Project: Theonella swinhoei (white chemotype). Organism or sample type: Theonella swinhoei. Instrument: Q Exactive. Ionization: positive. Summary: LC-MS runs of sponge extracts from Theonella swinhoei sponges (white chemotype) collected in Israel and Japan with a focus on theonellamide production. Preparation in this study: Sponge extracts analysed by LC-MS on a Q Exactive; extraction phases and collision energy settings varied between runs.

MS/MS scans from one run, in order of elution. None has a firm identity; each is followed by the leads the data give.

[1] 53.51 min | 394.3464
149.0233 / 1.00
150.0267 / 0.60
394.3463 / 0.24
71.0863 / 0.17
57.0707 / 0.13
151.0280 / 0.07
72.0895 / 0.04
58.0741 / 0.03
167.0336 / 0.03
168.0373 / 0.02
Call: Low-mass fragments fit 71.0863 C5H11+, 57.0707 C4H9+.

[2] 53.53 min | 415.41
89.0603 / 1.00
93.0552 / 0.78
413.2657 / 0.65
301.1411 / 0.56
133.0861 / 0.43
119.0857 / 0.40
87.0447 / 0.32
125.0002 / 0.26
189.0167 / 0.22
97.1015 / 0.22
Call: Low-mass fragments fit 119.0857 C9H11+, 97.1015 C7H13+, 93.0552 C3H9O3+, 89.0603 C4H9O2+, 87.0447 C4H7O2+.

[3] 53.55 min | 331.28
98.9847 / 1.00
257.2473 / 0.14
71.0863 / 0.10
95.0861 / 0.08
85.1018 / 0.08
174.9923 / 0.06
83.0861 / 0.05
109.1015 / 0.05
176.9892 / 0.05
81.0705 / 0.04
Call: Low-mass fragments fit 95.0861 C7H11+, 85.1018 C6H13+, 71.0863 C5H11+.

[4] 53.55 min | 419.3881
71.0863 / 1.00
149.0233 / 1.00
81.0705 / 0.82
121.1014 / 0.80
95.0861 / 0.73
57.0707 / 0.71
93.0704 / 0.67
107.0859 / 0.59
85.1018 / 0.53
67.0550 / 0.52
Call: Low-mass fragments fit 121.1014 C9H13+, 107.0859 C8H11+, 95.0861 C7H11+, 93.0704 C7H9+, 85.1018 C6H13+, 81.0705 C6H9+, 71.0863 C5H11+, 67.0550 C5H7+, 57.0707 C4H9+.

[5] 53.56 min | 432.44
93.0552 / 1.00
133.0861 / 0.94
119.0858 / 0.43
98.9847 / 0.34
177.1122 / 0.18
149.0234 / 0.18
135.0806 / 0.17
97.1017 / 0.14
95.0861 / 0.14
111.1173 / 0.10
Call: Low-mass fragments fit 119.0858 C9H11+, 111.1173 C8H15+, 97.1017 C7H13+, 95.0861 C7H11+, 93.0552 C3H9O3+.

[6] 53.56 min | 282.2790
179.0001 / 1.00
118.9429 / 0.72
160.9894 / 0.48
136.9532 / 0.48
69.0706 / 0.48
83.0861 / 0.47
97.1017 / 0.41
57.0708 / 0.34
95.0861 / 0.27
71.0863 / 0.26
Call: Low-mass fragments fit 97.1017 C7H13+, 95.0861 C7H11+, 83.0861 C6H11+, 71.0863 C5H11+, 69.0706 C5H9+, 57.0708 C4H9+.

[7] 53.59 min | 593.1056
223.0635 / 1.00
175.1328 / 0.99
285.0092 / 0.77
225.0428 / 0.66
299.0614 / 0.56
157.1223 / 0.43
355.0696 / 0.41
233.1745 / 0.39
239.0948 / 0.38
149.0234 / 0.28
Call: Reads as siloxane background ion. Estimated probability 0.95.

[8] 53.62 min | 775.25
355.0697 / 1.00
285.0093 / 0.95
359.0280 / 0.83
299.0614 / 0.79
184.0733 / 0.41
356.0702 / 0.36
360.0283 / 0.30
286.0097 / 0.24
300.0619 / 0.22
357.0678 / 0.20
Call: Reads as siloxane background ion. Estimated probability 0.95.

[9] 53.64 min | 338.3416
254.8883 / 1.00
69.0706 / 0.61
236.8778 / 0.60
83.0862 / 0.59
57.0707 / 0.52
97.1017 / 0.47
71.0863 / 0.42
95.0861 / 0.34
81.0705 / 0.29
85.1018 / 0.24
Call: Low-mass fragments fit 97.1017 C7H13+, 95.0861 C7H11+, 85.1018 C6H13+, 83.0862 C6H11+, 81.0705 C6H9+, 71.0863 C5H11+, 69.0706 C5H9+, 57.0707 C4H9+.

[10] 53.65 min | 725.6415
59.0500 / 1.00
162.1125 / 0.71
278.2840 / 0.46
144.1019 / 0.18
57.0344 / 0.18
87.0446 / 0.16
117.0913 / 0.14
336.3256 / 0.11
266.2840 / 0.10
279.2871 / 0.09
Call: Low-mass fragments fit 117.0913 C6H13O2+, 87.0446 C4H7O2+, 59.0500 C3H7O+, 57.0344 C3H5O+.

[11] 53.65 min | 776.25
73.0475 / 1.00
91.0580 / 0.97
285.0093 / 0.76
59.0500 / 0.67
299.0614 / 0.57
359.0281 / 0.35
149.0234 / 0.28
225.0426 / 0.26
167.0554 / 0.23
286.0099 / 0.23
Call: Reads as siloxane background ion. Estimated probability 0.95.

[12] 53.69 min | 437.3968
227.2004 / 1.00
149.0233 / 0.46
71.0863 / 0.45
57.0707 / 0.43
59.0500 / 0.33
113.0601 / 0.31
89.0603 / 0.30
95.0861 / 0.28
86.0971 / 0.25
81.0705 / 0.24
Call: Low-mass fragments fit 113.0601 C6H9O2+, 95.0861 C7H11+, 89.0603 C4H9O2+, 86.0971 C5H12N+, 81.0705 C6H9+, 71.0863 C5H11+, 59.0500 C3H7O+, 57.0707 C4H9+.

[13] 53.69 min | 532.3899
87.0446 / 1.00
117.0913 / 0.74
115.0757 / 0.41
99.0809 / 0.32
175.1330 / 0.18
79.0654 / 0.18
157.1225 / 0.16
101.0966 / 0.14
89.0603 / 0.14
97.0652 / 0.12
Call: Low-mass fragments fit 117.0913 C6H13O2+, 115.0757 C6H11O2+, 101.0966 C6H13O+, 99.0809 C6H11O+, 97.0652 C6H9O+, 89.0603 C4H9O2+, 87.0446 C4H7O2+.

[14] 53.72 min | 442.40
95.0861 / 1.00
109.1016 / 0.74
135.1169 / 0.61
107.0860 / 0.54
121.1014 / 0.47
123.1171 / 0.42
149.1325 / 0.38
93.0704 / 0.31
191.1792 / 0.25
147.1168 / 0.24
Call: Low-mass fragments fit 123.1171 C9H15+, 121.1014 C9H13+, 109.1016 C8H13+, 107.0860 C8H11+, 95.0861 C7H11+, 93.0704 C7H9+.

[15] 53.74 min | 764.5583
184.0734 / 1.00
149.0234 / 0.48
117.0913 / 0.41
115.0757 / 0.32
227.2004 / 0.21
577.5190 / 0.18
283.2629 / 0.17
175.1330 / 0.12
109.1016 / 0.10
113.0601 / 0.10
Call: Low-mass fragments fit 117.0913 C6H13O2+, 115.0757 C6H11O2+, 113.0601 C6H9O2+, 109.1016 C8H13+.

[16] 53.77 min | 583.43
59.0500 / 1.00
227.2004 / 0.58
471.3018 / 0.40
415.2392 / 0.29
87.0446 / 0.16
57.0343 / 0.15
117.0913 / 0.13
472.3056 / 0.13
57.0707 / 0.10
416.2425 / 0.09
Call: Low-mass fragments fit 117.0913 C6H13O2+, 87.0446 C4H7O2+, 59.0500 C3H7O+, 57.0707 C4H9+, 57.0343 C3H5O+.

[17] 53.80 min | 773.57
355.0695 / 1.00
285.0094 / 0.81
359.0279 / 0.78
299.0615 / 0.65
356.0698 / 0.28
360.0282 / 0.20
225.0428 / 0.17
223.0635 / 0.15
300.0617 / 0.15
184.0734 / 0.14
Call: Reads as siloxane background ion. Estimated probability 0.95.

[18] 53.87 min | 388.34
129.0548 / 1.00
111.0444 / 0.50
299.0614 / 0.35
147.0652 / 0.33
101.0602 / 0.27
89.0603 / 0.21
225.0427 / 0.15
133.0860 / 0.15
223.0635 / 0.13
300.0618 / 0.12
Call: Low-mass fragments fit 111.0444 C6H7O2+, 101.0602 C5H9O2+, 89.0603 C4H9O2+.

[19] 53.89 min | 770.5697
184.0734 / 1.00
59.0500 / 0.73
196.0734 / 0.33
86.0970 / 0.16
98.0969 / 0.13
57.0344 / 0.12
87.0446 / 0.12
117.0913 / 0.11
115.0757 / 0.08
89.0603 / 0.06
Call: Low-mass fragments fit 117.0913 C6H13O2+, 115.0757 C6H11O2+, 98.0969 C6H12N+, 89.0603 C4H9O2+, 87.0446 C4H7O2+, 86.0970 C5H12N+, 59.0500 C3H7O+, 57.0344 C3H5O+.

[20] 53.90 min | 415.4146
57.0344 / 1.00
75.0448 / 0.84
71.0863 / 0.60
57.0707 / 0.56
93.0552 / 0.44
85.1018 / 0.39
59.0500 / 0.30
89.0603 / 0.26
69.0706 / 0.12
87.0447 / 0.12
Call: Low-mass fragments fit 93.0552 C3H9O3+, 89.0603 C4H9O2+, 87.0447 C4H7O2+, 85.1018 C6H13+, 75.0448 C3H7O2+, 71.0863 C5H11+, 69.0706 C5H9+, 59.0500 C3H7O+, 57.0707 C4H9+, 57.0344 C3H5O+.

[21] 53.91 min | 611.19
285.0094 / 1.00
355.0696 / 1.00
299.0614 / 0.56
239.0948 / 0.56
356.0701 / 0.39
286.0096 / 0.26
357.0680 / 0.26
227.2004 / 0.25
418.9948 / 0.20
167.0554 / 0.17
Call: Reads as siloxane background ion. Estimated probability 0.95.

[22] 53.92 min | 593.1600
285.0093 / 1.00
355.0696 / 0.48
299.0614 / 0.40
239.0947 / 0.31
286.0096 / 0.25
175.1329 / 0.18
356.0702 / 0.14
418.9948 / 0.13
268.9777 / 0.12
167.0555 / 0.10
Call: Reads as siloxane background ion. Estimated probability 0.95.

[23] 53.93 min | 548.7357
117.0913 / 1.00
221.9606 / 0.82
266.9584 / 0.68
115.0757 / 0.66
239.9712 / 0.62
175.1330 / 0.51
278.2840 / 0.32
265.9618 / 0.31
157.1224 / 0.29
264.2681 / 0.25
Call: Low-mass fragments fit 117.0913 C6H13O2+, 115.0757 C6H11O2+.

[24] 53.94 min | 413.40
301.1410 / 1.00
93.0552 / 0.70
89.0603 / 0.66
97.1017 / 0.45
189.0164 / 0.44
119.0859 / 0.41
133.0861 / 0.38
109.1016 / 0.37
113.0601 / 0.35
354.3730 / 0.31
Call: Low-mass fragments fit 119.0859 C9H11+, 113.0601 C6H9O2+, 109.1016 C8H13+, 97.1017 C7H13+, 93.0552 C3H9O3+, 89.0603 C4H9O2+.

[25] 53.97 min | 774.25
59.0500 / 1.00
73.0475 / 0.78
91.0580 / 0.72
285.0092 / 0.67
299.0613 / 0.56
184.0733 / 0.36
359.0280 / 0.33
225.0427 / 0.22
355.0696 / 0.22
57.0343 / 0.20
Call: Reads as siloxane background ion. Estimated probability 0.95.

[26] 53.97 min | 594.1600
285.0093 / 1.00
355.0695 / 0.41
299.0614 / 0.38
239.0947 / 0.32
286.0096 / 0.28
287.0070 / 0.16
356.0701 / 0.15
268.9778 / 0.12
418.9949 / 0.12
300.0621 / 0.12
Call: Reads as siloxane background ion. Estimated probability 0.95.

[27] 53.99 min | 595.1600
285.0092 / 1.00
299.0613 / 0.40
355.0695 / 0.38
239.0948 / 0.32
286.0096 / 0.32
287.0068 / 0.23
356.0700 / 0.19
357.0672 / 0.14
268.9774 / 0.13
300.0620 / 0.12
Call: Reads as siloxane background ion. Estimated probability 0.95.

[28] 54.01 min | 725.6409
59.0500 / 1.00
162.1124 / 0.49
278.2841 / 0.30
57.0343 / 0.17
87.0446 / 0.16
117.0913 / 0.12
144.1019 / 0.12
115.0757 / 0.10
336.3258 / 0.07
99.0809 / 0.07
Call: Low-mass fragments fit 117.0913 C6H13O2+, 115.0757 C6H11O2+, 99.0809 C6H11O+, 87.0446 C4H7O2+, 59.0500 C3H7O+, 57.0343 C3H5O+.

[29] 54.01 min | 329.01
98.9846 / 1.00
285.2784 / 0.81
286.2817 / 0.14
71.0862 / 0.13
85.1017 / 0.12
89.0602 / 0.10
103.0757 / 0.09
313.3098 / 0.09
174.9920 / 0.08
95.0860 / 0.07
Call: Low-mass fragments fit 103.0757 C5H11O2+, 95.0860 C7H11+, 89.0602 C4H9O2+, 85.1017 C6H13+, 71.0862 C5H11+.

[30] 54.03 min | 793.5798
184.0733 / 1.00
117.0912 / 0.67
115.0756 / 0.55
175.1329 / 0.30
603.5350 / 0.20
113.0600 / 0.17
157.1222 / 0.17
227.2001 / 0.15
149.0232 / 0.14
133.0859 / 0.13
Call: Low-mass fragments fit 117.0912 C6H13O2+, 115.0756 C6H11O2+, 113.0600 C6H9O2+.

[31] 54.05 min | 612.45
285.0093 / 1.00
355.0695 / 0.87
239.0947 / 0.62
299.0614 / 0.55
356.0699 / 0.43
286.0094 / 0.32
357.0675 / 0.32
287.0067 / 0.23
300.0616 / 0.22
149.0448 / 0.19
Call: Reads as siloxane background ion. Estimated probability 0.95.

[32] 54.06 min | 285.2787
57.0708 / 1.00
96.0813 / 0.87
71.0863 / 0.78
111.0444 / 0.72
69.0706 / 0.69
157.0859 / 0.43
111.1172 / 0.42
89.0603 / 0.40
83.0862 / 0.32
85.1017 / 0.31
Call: Low-mass fragments fit 111.1172 C8H15+, 89.0603 C4H9O2+, 85.1017 C6H13+, 83.0862 C6H11+, 71.0863 C5H11+, 69.0706 C5H9+, 57.0708 C4H9+.

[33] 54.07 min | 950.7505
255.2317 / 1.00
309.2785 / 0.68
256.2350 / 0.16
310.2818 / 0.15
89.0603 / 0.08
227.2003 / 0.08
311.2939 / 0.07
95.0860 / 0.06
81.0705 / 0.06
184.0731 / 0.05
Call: Low-mass fragments fit 95.0860 C7H11+, 89.0603 C4H9O2+, 81.0705 C6H9+.

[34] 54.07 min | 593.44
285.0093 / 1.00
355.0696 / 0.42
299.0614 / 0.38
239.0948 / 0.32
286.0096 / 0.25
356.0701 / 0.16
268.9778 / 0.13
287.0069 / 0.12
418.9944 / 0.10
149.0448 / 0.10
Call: Reads as siloxane background ion. Estimated probability 0.95.
